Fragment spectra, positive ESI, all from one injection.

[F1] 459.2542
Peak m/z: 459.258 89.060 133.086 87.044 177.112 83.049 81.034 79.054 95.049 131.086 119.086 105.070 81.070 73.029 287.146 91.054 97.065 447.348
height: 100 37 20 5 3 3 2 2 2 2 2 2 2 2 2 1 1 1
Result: Small ions: 131.086 C10H11+, 119.086 C9H11+, 105.070 C8H9+, 95.049 C6H7O+, 89.060 C4H9O2+, 87.044 C4H7O2+, 83.049 C5H7O+, 81.034 C5H5O+, 79.054 C6H7+. Often a marker: 89.060 (polyethylene glycol unit); isomers are possible. No formula scored well. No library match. RT 4.2 min.

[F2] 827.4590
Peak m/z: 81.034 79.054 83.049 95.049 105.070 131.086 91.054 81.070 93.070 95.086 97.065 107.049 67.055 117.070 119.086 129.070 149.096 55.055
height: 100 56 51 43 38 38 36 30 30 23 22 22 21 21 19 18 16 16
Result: Small ions: 149.096 C10H13O+, 131.086 C10H11+, 129.070 C10H9+, 119.086 C9H11+, 117.070 C9H9+, 107.049 C7H7O+, 105.070 C8H9+, 97.065 C6H9O+, 95.086 C7H11+, 95.049 C6H7O+, 93.070 C7H9+, 91.054 C7H7+, 83.049 C5H7O+, 81.070 C6H9+, 81.034 C5H5O+, 79.054 C6H7+, 67.055 C5H7+, 55.055 C4H7+. Often a marker: 91.054 (benzyl or tropylium); isomers are possible. No formula scored well. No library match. RT 4.2 min.

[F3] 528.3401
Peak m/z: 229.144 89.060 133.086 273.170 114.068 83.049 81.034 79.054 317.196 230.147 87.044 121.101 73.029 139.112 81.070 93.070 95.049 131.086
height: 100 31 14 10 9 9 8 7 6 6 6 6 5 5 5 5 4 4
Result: C24H50NO11+; most likely C24H46O11 as [M+NH4]+. No structure assigned. Estimated probability 0.88. RT 4.3 min.
Candidates for C24H46O11 [M+NH4]+, with the chance of each: O=C(O)CCCCCCCCC(=O)OCCOCCOCCOCCOCCOCCOCCO (in silico): 0.10; O=C(CCCCCCCCC(=O)OCCOCCOCCOCCO)OCCOCCOCCO (in silico): 0.04; not listed: 0.86
Assigned peaks: 73.029 = C3H5O2+; 79.054 = C6H7+; 81.034 = C5H5O+; 81.070 = C6H9+; 83.049 = C5H7O+; 87.044 = C4H7O2+; 89.060 = C4H9O2+; 93.070 = C7H9+; 95.049 = C6H7O+; 121.101 = C9H13+; 131.086 = C10H11+; 139.112 = C9H15O+; 229.144 = C12H21O4+; 273.170 = C14H25O5+

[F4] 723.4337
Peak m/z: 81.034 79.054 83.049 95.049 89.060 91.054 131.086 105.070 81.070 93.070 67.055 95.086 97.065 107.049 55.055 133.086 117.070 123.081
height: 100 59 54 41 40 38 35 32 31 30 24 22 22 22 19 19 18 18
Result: Small ions: 131.086 C10H11+, 123.081 C8H11O+, 117.070 C9H9+, 107.049 C7H7O+, 105.070 C8H9+, 97.065 C6H9O+, 95.086 C7H11+, 95.049 C6H7O+, 93.070 C7H9+, 91.054 C7H7+, 89.060 C4H9O2+, 83.049 C5H7O+, 81.070 C6H9+, 81.034 C5H5O+, 79.054 C6H7+, 67.055 C5H7+, 55.055 C4H7+. Often a marker: 91.054 (benzyl or tropylium), 89.060 (polyethylene glycol unit); isomers are possible. Ranked ion formulas (unconfirmed): C38H64N2O9P+, score 0.13. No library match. RT 4.2 min.

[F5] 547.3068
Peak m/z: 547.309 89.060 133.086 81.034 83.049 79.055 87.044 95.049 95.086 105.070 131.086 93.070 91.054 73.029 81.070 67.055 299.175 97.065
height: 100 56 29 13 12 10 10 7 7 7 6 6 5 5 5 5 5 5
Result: Small ions: 131.086 C10H11+, 105.070 C8H9+, 97.065 C6H9O+, 95.086 C7H11+, 95.049 C6H7O+, 93.070 C7H9+, 91.054 C7H7+, 89.060 C4H9O2+, 87.044 C4H7O2+, 83.049 C5H7O+, 81.070 C6H9+, 81.034 C5H5O+, 79.055 C6H7+, 73.029 C3H5O2+, 67.055 C5H7+. Often a marker: 89.060 (polyethylene glycol unit); isomers are possible. Ranked ion formulas (unconfirmed): C22H47N2O13+, score 0.10. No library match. RT 4.3 min.

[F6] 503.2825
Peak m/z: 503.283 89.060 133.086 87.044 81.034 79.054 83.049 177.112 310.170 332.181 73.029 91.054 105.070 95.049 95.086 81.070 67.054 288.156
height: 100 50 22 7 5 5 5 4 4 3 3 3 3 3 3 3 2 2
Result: Tentative composition C23H44NaO10+. Another ion of the same compound would help confirm this. Estimated probability 0.53. RT 4.2 min.
Assigned peaks: 67.054 = C5H7+; 73.029 = C3H5O2+; 79.054 = C6H7+; 81.034 = C5H5O+; 81.070 = C6H9+; 83.049 = C5H7O+; 87.044 = C4H7O2+; 89.060 = C4H9O2+; 91.054 = C7H7+; 95.049 = C6H7O+; 95.086 = C7H11+; 105.070 = C8H9+; 503.283 = C23H44NaO10+ precursor

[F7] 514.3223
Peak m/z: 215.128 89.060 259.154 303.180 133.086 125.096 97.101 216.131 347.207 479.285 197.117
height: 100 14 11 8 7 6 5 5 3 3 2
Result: C23H48NO11+; most likely C23H44O11 as [M+NH4]+. No structure assigned. Estimated probability 0.87. RT 4.0 min.
Candidates for C23H44O11 [M+NH4]+, with the chance of each: O=C(O)CCCCCCCC(=O)OCCOCCOCCOCCOCCOCCOCCO (in silico): 0.15; O=C(CCCCCCCC(=O)OCCOCCOCCOCCO)OCCOCCOCCO (in silico): 0.07; not listed: 0.78
Assigned peaks: 89.060 = C4H9O2+; 97.101 = C7H13+; 125.096 = C8H13O+; 215.128 = C11H19O4+; 259.154 = C13H23O5+

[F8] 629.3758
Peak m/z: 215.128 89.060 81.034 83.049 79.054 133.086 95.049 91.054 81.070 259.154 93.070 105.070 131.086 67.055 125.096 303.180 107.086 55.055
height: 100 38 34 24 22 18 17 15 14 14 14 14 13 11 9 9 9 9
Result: C29H57O14+; most likely C29H56O14 as [M+H]+. No structure assigned. This scan alone may not settle the call. Estimated probability 0.87. RT 4.1 min.
Candidates for C29H56O14 [M+H]+, with the chance of each: O=C(O)CCCCCCCC(=O)OCCOCCOCCOCCOCCOCCOCCOCCOCCOCCO (in silico): 0.12; O=C(CCCCCCCC(=O)OCCOCCOCCOCCOCCO)OCCOCCOCCOCCOCCO (in silico): 0.03; O=C(CCCCCCCC(=O)OCCOCCOCCOCCOCCOCCO)OCCOCCOCCOCCO (in silico): 0.03; not listed: 0.82
Assigned peaks: 55.055 = C4H7+; 67.055 = C5H7+; 79.054 = C6H7+; 81.034 = C5H5O+; 81.070 = C6H9+; 83.049 = C5H7O+; 89.060 = C4H9O2+; 91.054 = C7H7+; 93.070 = C7H9+; 95.049 = C6H7O+; 105.070 = C8H9+; 107.086 = C8H11+; 125.096 = C8H13O+; 131.086 = C10H11+; 215.128 = C11H19O4+; 259.154 = C13H23O5+; 303.180 = C15H27O6+

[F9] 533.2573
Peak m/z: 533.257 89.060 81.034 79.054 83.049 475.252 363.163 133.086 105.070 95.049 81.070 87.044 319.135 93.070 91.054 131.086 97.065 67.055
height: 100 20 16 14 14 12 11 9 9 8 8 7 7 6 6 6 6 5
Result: Small ions: 131.086 C10H11+, 105.070 C8H9+, 97.065 C6H9O+, 95.049 C6H7O+, 93.070 C7H9+, 91.054 C7H7+, 89.060 C4H9O2+, 87.044 C4H7O2+, 83.049 C5H7O+, 81.070 C6H9+, 81.034 C5H5O+, 79.054 C6H7+. Often a marker: 91.054 (benzyl or tropylium), 89.060 (polyethylene glycol unit); isomers are possible. No formula scored well. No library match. RT 4.0 min.

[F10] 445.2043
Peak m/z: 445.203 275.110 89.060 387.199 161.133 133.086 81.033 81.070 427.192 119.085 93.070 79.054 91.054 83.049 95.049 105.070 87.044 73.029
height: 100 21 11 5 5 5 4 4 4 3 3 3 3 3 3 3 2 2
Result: C19H34NaO10+; most likely C19H34O10 as [M+Na]+. No structure assigned. This scan alone may not settle the call. Estimated probability 0.75. RT 3.9 min.
Assigned peaks: 73.029 = C3H5O2+; 79.054 = C6H7+; 81.033 = C5H5O+; 81.070 = C6H9+; 83.049 = C5H7O+; 87.044 = C4H7O2+; 89.060 = C4H9O2+; 91.054 = C7H7+; 93.070 = C7H9+; 95.049 = C6H7O+; 105.070 = C8H9+; 119.085 = C9H11+; 161.133 = C12H17+; 275.110 = C10H20NaO7+; 387.199 = C17H32NaO8+; 445.203 = C19H34NaO10+ precursor

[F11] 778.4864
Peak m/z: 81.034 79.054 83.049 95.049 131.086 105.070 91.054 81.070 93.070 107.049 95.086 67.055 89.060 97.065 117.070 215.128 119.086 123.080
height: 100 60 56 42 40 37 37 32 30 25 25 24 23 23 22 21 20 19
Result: Small ions: 131.086 C10H11+, 123.080 C8H11O+, 119.086 C9H11+, 117.070 C9H9+, 107.049 C7H7O+, 105.070 C8H9+, 97.065 C6H9O+, 95.086 C7H11+, 95.049 C6H7O+, 93.070 C7H9+, 91.054 C7H7+, 89.060 C4H9O2+, 83.049 C5H7O+, 81.070 C6H9+, 81.034 C5H5O+, 79.054 C6H7+, 67.055 C5H7+. Often a marker: 91.054 (benzyl or tropylium), 89.060 (polyethylene glycol unit); isomers are possible. No formula scored well. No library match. RT 4.2 min.

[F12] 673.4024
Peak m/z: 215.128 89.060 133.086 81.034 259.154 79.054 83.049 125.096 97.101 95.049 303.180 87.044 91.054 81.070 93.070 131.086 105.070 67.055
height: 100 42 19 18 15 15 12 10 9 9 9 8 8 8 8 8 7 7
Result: Tentative composition C31H61O15+. Estimated probability 0.54. RT 4.1 min.
Candidates for C31H60O15 [M+H]+, with the chance of each: O=C(O)CCCCCCCC(=O)OCCOCCOCCOCCOCCOCCOCCOCCOCCOCCOCCO (in silico): 0.21; not listed: 0.79
Assigned peaks: 67.055 = C5H7+; 79.054 = C6H7+; 81.034 = C5H5O+; 81.070 = C6H9+; 83.049 = C5H7O+; 87.044 = C4H7O2+; 89.060 = C4H9O2+; 91.054 = C7H7+; 93.070 = C7H9+; 95.049 = C6H7O+; 97.101 = C7H13+; 105.070 = C8H9+; 125.096 = C8H13O+; 131.086 = C10H11+; 215.128 = C11H19O4+; 259.154 = C13H23O5+; 303.180 = C15H27O6+

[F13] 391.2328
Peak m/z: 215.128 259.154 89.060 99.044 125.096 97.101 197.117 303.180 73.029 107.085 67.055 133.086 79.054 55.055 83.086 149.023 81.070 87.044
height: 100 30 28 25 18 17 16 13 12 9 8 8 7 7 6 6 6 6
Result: C19H35O8+; most likely C19H34O8 as [M+H]+. No structure assigned. Estimated probability 0.79. RT 3.9 min.
Candidates for C19H34O8 [M+H]+, with the chance of each: O=C1CCCCCCCC(=O)OCCOCCOCCOCCOCCO1 (in silico): 0.19; not listed: 0.81
Assigned peaks: 55.055 = C4H7+; 67.055 = C5H7+; 73.029 = C3H5O2+; 79.054 = C6H7+; 81.070 = C6H9+; 83.086 = C6H11+; 87.044 = C4H7O2+; 89.060 = C4H9O2+; 97.101 = C7H13+; 99.044 = C5H7O2+; 107.085 = C8H11+; 125.096 = C8H13O+; 149.023 = C8H5O3+; 197.117 = C11H17O3+; 215.128 = C11H19O4+; 259.154 = C13H23O5+; 303.180 = C15H27O6+

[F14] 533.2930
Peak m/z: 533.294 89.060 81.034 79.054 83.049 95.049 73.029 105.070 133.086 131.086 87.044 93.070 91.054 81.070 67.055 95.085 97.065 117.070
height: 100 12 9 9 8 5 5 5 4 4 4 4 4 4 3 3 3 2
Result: C24H46NaO11+; most likely C24H46O11 as [M+Na]+. No structure assigned. Another ion of the same compound would help confirm this. Estimated probability 0.84. RT 4.3 min.
Assigned peaks: 67.055 = C5H7+; 73.029 = C3H5O2+; 79.054 = C6H7+; 81.034 = C5H5O+; 81.070 = C6H9+; 83.049 = C5H7O+; 87.044 = C4H7O2+; 89.060 = C4H9O2+; 91.054 = C7H7+; 93.070 = C7H9+; 95.049 = C6H7O+; 95.085 = C7H11+; 97.065 = C6H9O+; 105.070 = C8H9+; 117.070 = C9H9+; 131.086 = C10H11+; 533.294 = C24H46NaO11+ precursor

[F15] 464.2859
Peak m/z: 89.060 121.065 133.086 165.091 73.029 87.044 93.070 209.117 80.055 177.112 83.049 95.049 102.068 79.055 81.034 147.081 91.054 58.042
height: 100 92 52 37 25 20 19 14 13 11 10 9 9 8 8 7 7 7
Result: Tentatively OCCOCCOCCOCCOCCOCCOCCOCCOc1ccccc1 (C22H38O9, [M+NH4]+). Estimated probability 0.57. RT 4.1 min.
Candidates for C22H38O9 [M+NH4]+, with the chance of each: OCCOCCOCCOCCOCCOCCOCCOCCOc1ccccc1: 0.57; C#CCOCCOCCOCCOCCOCCOCCOCCOCCOCC#C: 0.03; not listed: 0.40
Assigned peaks: 73.029 = C3H5O2+; 79.055 = C6H7+; 81.034 = C5H5O+; 83.049 = C5H7O+; 87.044 = C4H7O2+; 89.060 = C4H9O2+; 91.054 = C7H7+; 93.070 = C7H9+; 95.049 = C6H7O+; 121.065 = C8H9O+; 147.081 = C10H11O+; 165.091 = C10H13O2+; 209.117 = C12H17O3+

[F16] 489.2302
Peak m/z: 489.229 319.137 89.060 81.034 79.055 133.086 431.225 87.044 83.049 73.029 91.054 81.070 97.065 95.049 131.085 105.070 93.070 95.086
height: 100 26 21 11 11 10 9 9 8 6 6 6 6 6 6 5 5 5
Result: C21H38NaO11+; most likely C21H38O11 as [M+Na]+. No structure assigned. This scan alone may not settle the call. Estimated probability 0.75. RT 4.0 min.
Assigned peaks: 73.029 = C3H5O2+; 79.055 = C6H7+; 81.034 = C5H5O+; 81.070 = C6H9+; 83.049 = C5H7O+; 87.044 = C4H7O2+; 89.060 = C4H9O2+; 91.054 = C7H7+; 93.070 = C7H9+; 95.049 = C6H7O+; 95.086 = C7H11+; 97.065 = C6H9O+; 105.070 = C8H9+; 131.085 = C10H11+; 319.137 = C12H24NaO8+; 431.225 = C19H36NaO9+; 489.229 = C21H38NaO11+ precursor

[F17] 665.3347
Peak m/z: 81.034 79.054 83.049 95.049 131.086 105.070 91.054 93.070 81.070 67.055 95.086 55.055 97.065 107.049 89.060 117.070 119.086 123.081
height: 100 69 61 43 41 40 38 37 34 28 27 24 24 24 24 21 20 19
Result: Ranked ion formulas (unconfirmed): C35H53O10S+, score 0.51. The first would be C35H52O10S as [M+H]+. Under C35H53O10S+: fragment formulas: 131.086 C10H11+, 123.081 C8H11O+, 119.086 C9H11+, 117.070 C9H9+, 107.049 C7H7O+, 105.070 C8H9+, 97.065 C6H9O+, 95.086 C7H11+, 95.049 C6H7O+, 93.070 C7H9+, 91.054 C7H7+, 83.049 C5H7O+, 81.070 C6H9+, 81.034 C5H5O+, 79.054 C6H7+, 67.055 C5H7+, 55.055 C4H7+. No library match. RT 4.2 min.

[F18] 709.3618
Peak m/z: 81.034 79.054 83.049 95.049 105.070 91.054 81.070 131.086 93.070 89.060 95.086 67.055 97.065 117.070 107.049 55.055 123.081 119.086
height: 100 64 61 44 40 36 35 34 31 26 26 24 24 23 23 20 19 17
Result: Small ions: 131.086 C10H11+, 123.081 C8H11O+, 119.086 C9H11+, 117.070 C9H9+, 107.049 C7H7O+, 105.070 C8H9+, 97.065 C6H9O+, 95.086 C7H11+, 95.049 C6H7O+, 93.070 C7H9+, 91.054 C7H7+, 89.060 C4H9O2+, 83.049 C5H7O+, 81.070 C6H9+, 81.034 C5H5O+, 79.054 C6H7+, 67.055 C5H7+, 55.055 C4H7+. Often a marker: 91.054 (benzyl or tropylium), 89.060 (polyethylene glycol unit); isomers are possible. Ranked ion formulas (unconfirmed): C33H57O16+, score 0.32. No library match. RT 4.2 min.

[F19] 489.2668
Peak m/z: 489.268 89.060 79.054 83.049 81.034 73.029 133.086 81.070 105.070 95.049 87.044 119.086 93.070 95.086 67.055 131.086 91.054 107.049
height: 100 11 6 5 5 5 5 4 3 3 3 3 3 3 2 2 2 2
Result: Tentative composition C22H42NaO10+. Another ion of the same compound would help confirm this. Estimated probability 0.70. RT 4.2 min.
Assigned peaks: 67.055 = C5H7+; 73.029 = C3H5O2+; 79.054 = C6H7+; 81.034 = C5H5O+; 81.070 = C6H9+; 83.049 = C5H7O+; 87.044 = C4H7O2+; 89.060 = C4H9O2+; 91.054 = C7H7+; 93.070 = C7H9+; 95.049 = C6H7O+; 95.086 = C7H11+; 105.070 = C8H9+; 107.049 = C7H7O+; 119.086 = C9H11+; 131.086 = C10H11+; 489.268 = C22H42NaO10+ precursor

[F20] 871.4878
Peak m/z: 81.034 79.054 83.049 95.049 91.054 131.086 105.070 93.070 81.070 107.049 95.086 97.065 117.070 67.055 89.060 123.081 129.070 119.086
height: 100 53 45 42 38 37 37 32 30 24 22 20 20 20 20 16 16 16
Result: Small ions: 131.086 C10H11+, 129.070 C10H9+, 123.081 C8H11O+, 119.086 C9H11+, 117.070 C9H9+, 107.049 C7H7O+, 105.070 C8H9+, 97.065 C6H9O+, 95.086 C7H11+, 95.049 C6H7O+, 93.070 C7H9+, 91.054 C7H7+, 89.060 C4H9O2+, 83.049 C5H7O+, 81.070 C6H9+, 81.034 C5H5O+, 79.054 C6H7+, 67.055 C5H7+. Often a marker: 91.054 (benzyl or tropylium), 89.060 (polyethylene glycol unit); isomers are possible. No formula scored well. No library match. RT 4.3 min.

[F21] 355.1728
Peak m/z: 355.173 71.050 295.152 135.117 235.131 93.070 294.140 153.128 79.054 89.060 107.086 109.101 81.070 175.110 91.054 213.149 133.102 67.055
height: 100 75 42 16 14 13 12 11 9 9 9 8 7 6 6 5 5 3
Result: C16H28NaO7+; most likely C16H28O7 as [M+Na]+. No structure assigned. Estimated probability 0.82. RT 4.2 min.
Assigned peaks: 67.055 = C5H7+; 71.050 = C4H7O+; 79.054 = C6H7+; 81.070 = C6H9+; 89.060 = C4H9O2+; 91.054 = C7H7+; 93.070 = C7H9+; 107.086 = C8H11+; 109.101 = C8H13+; 135.117 = C10H15+; 153.128 = C10H17O+; 175.110 = C10H16NaO+; 213.149 = C12H21O3+; 235.131 = C12H20NaO3+; 295.152 = C14H24NaO5+; 355.173 = C16H28NaO7+ precursor

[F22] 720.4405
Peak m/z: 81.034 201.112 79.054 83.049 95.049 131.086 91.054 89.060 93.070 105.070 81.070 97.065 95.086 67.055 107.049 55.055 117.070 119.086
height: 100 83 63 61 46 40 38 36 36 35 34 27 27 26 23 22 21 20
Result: Small ions: 131.086 C10H11+, 119.086 C9H11+, 117.070 C9H9+, 107.049 C7H7O+, 105.070 C8H9+, 97.065 C6H9O+, 95.086 C7H11+, 95.049 C6H7O+, 93.070 C7H9+, 91.054 C7H7+, 89.060 C4H9O2+, 83.049 C5H7O+, 81.070 C6H9+, 81.034 C5H5O+, 79.054 C6H7+, 67.055 C5H7+, 55.055 C4H7+. Often a marker: 91.054 (benzyl or tropylium), 89.060 (polyethylene glycol unit); isomers are possible. Ranked ion formulas (unconfirmed): C36H63N3NaO10+, score 0.46. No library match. RT 3.9 min.

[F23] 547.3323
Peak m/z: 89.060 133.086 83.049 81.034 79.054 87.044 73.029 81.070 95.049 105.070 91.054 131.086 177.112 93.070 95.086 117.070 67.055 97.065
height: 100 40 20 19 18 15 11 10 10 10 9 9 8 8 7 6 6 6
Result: Tentatively dodecaethylene glycol, OCCOCCOCCOCCOCCOCCOCCOCCOCCOCCOCCOCCO (C24H50O13, [M+H]+). This scan alone may not settle the call. Estimated probability 0.60. RT 4.1 min.
Candidates for C24H50O13 [M+H]+, with the chance of each: dodecaethylene glycol, OCCOCCOCCOCCOCCOCCOCCOCCOCCOCCOCCOCCO: 0.60; not listed: 0.40
Assigned peaks: 67.055 = C5H7+; 73.029 = C3H5O2+; 79.054 = C6H7+; 81.034 = C5H5O+; 81.070 = C6H9+; 83.049 = C5H7O+; 87.044 = C4H7O2+; 89.060 = C4H9O2+; 91.054 = C7H7+; 93.070 = C7H9+; 95.049 = C6H7O+; 95.086 = C7H11+; 97.065 = C6H9O+; 105.070 = C8H9+; 117.070 = C9H9+; 131.086 = C10H11+

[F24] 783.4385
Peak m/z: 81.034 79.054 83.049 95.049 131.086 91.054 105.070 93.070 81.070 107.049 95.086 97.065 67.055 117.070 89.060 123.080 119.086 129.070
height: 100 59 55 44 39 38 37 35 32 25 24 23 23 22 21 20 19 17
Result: Small ions: 131.086 C10H11+, 129.070 C10H9+, 123.080 C8H11O+, 119.086 C9H11+, 117.070 C9H9+, 107.049 C7H7O+, 105.070 C8H9+, 97.065 C6H9O+, 95.086 C7H11+, 95.049 C6H7O+, 93.070 C7H9+, 91.054 C7H7+, 89.060 C4H9O2+, 83.049 C5H7O+, 81.070 C6H9+, 81.034 C5H5O+, 79.054 C6H7+, 67.055 C5H7+. Often a marker: 91.054 (benzyl or tropylium), 89.060 (polyethylene glycol unit); isomers are possible. No formula scored well. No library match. RT 4.2 min.

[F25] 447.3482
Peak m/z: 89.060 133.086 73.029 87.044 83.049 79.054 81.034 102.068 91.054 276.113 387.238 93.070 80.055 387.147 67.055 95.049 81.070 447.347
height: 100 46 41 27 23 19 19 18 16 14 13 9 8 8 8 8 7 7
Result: Small ions: 95.049 C6H7O+, 93.070 C7H9+, 91.054 C7H7+, 89.060 C4H9O2+, 87.044 C4H7O2+, 83.049 C5H7O+, 81.070 C6H9+, 81.034 C5H5O+, 79.054 C6H7+, 73.029 C3H5O2+, 67.055 C5H7+. Often a marker: 91.054 (benzyl or tropylium), 89.060 (polyethylene glycol unit); isomers are possible. No formula scored well. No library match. RT 3.9 min.

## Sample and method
Source: Homo sapiens
MS platform: Q Exactive
Preparation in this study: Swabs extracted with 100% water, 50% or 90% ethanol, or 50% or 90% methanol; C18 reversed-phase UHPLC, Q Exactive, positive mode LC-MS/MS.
Method: C18 RP-UHPLC Q Exactive positive
Extract: 100% water
Swab type: S1
Material: feces
Title: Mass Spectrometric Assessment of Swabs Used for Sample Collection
Tags: Swab, metabolomics, GNPS, feces
